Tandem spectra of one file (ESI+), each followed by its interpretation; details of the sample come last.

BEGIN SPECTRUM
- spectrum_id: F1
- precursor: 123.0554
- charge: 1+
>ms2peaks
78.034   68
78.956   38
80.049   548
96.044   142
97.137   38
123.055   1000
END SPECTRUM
Likely Nicotinamide, NC(=O)c1cccnc1 (C6H6N2O, [M+H]+). Likely class: Pyridines and derivatives. Confidence 0.89. Eluted at 8.0 min.
Assigned peaks: 78.034: C5H4N+ (CH3NO lost); 80.049: C5H6N+ (HNCO lost); 96.044: C5H6NO+ (HCN lost); 123.055: C6H7N2O+ precursor
Candidates for C6H6N2O [M+H]+, with the chance of each: Nicotinamide, NC(=O)c1cccnc1, p=89%; none of these, p=11%

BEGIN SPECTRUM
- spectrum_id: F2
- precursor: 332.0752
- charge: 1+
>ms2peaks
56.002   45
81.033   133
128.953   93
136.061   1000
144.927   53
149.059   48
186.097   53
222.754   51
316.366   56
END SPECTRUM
Likely Deoxyadenosine monophosphate, Nc1ncnc2c1ncn2C1CC(O)C(COP(=O)(O)O)O1 or a close isomer (C10H14N5O6P, [M+H]+). Confidence 0.82. Eluted at 7.6 min.
Assigned peaks: 81.033: C5H5O+; 136.061: C5H6N5+
Candidates for C10H14N5O6P [M+H]+, with the chance of each: Deoxyadenosine monophosphate, Nc1ncnc2c1ncn2C1CC(O)C(COP(=O)(O)O)O1, p=36%; none of these, p=64%

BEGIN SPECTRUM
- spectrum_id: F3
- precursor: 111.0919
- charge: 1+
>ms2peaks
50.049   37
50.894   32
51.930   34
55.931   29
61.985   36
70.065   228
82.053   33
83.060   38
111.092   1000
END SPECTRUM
The ion is C6H11N2+. A better scan would help confirm this. Confidence 0.97. Eluted at 12.6 min.
Assigned peaks: 70.065: C4H8N+ (C2H3N lost); 83.060: C4H7N2+ (C2H4 lost); 111.092: C6H11N2+ precursor

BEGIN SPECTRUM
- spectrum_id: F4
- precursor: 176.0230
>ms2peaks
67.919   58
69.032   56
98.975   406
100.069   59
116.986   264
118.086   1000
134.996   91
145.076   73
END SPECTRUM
Formula: undetermined. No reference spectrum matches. Eluted at 15.8 min.

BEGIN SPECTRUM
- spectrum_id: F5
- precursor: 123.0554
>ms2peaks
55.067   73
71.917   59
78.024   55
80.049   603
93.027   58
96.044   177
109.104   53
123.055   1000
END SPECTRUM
Tentatively Nicotinamide, NC(=O)c1cccnc1 (C6H6N2O, [M+H]+). A better scan would help confirm this. Confidence 0.57. Eluted at 10.4 min.
Assigned peaks: 80.049: C5H6N+ (HNCO lost); 96.044: C5H6NO+ (HCN lost); 123.055: C6H7N2O+ precursor
Candidates for C6H6N2O [M+H]+, with the chance of each: Nicotinamide, NC(=O)c1cccnc1, p=57%; Isonicotinamide, NC(=O)c1ccncc1, p=28%; none of these, p=15%

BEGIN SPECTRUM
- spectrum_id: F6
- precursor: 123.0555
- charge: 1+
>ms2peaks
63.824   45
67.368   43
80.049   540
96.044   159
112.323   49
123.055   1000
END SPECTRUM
[M+H]+ of C6H6N2O; a weak lead is Nicotinamide, NC(=O)c1cccnc1 or something close to it. Likely class: Pyridines and derivatives. Confidence 0.62. Eluted at 8.5 min.
Assigned peaks: 80.049: C5H6N+ (HNCO lost); 96.044: C5H6NO+ (HCN lost); 123.055: C6H7N2O+ precursor
Candidates for C6H6N2O [M+H]+, with the chance of each: Nicotinamide, NC(=O)c1cccnc1, p=44%; Isonicotinamide, NC(=O)c1ccncc1, p=8%; none of these, p=48%

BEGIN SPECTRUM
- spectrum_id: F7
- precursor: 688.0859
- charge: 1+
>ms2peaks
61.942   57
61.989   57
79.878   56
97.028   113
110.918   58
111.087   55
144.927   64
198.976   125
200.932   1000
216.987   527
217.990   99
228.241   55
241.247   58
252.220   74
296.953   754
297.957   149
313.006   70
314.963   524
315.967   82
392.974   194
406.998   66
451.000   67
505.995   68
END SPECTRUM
Likely inorganic or metal-containing ion. Confidence 0.65. Eluted at 7.2 min.

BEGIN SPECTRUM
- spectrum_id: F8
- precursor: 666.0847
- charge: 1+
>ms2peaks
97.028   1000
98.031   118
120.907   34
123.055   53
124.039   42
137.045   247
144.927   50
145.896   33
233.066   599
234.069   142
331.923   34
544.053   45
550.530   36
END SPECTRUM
Fragments with one fitting formula: 137.045 C5H5N4O+, 97.028 C5H5O2+. Formula: undetermined. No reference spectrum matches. Eluted at 7.3 min.

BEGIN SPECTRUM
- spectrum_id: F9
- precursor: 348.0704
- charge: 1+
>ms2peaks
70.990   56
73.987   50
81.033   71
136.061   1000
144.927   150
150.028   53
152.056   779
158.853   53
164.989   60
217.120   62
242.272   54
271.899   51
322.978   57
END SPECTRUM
Likely 3'-AMP, Nc1ncnc2c1ncn2C1OC(CO)C(OP(=O)(O)O)C1O or a close isomer (C10H14N5O7P, [M+H]+). Likely class: Purine nucleotides. Confidence 0.86. Eluted at 8.2 min.
Assigned peaks: 73.987: CNO3+; 81.033: C5H5O+; 136.061: C5H6N5+; 152.056: C5H6N5O+
Candidates for C10H14N5O7P [M+H]+, with the chance of each: 3'-AMP, Nc1ncnc2c1ncn2C1OC(CO)C(OP(=O)(O)O)C1O, p=36%; 2'-Adenylic acid, Nc1ncnc2c1ncn2C1OC(CO)C(O)C1OP(=O)(O)O, p=14%; adenosine 5'-monophosphate, Nc1ncnc2c1ncn2C1OC(COP(=O)(O)O)C(O)C1O, p=5%; none of these, p=45%

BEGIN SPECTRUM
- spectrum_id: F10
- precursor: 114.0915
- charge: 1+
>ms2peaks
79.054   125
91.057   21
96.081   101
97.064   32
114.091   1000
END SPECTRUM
Likely formula C6H11NO ([M+H]+, ion C6H12NO+). Confidence 0.87. Eluted at 15.2 min.
Assigned peaks: 79.054: C6H7+ (H2O + NH3 lost); 96.081: C6H10N+ (H2O lost); 97.064: C6H9O+ (NH3 lost); 114.091: C6H12NO+ precursor
Candidates for C6H11NO [M+H]+, with the chance of each: Caprolactam, OC1=NCCCCC1, p=43%; Cyclohexanone oxime, ON=C1CCCCC1, p=13%; none of these, p=44%

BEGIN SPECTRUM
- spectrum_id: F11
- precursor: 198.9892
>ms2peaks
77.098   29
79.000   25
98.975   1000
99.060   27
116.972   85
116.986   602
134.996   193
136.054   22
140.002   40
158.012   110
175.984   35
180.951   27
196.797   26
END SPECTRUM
Probably not a sample metabolite as such: calcium adduct ion, CaC4H8O5Na+. Confidence 0.61. Eluted at 12.3 min.

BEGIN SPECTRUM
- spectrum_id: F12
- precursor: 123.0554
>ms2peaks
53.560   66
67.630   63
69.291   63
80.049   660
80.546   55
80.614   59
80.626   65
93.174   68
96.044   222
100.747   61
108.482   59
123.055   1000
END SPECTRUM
[M+H]+ of C6H6N2O; a weak lead is Nicotinamide, NC(=O)c1cccnc1 or something close to it. Likely class: Pyridines and derivatives. Confidence 0.62. Eluted at 12.1 min.
Assigned peaks: 80.049: C5H6N+ (HNCO lost); 96.044: C5H6NO+ (HCN lost); 123.055: C6H7N2O+ precursor
Candidates for C6H6N2O [M+H]+, with the chance of each: Nicotinamide, NC(=O)c1cccnc1, p=44%; Isonicotinamide, NC(=O)c1ccncc1, p=8%; none of these, p=48%

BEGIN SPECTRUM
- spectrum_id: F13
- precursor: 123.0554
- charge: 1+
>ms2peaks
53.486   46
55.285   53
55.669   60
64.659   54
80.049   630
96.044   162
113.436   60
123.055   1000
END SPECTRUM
[M+H]+ of C6H6N2O; a weak lead is Nicotinamide, NC(=O)c1cccnc1 or something close to it. Likely class: Pyridines and derivatives. Confidence 0.62. Eluted at 9.3 min.
Assigned peaks: 80.049: C5H6N+ (HNCO lost); 96.044: C5H6NO+ (HCN lost); 123.055: C6H7N2O+ precursor
Candidates for C6H6N2O [M+H]+, with the chance of each: Nicotinamide, NC(=O)c1cccnc1, p=44%; Isonicotinamide, NC(=O)c1ccncc1, p=8%; none of these, p=48%

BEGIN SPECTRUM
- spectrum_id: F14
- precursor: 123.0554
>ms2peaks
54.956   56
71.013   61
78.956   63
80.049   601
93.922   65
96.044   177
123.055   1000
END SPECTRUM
Tentatively Nicotinamide, NC(=O)c1cccnc1 (C6H6N2O, [M+H]+). Confidence 0.61. Eluted at 11.5 min.
Assigned peaks: 80.049: C5H6N+ (HNCO lost); 96.044: C5H6NO+ (HCN lost); 123.055: C6H7N2O+ precursor
Candidates for C6H6N2O [M+H]+, with the chance of each: Nicotinamide, NC(=O)c1cccnc1, p=61%; Isonicotinamide, NC(=O)c1ccncc1, p=33%; none of these, p=6%

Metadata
Mass spectrometer: Thermo Fusion
Method: positive ion mode
Material: metabolite standards
Run type: standard
Study: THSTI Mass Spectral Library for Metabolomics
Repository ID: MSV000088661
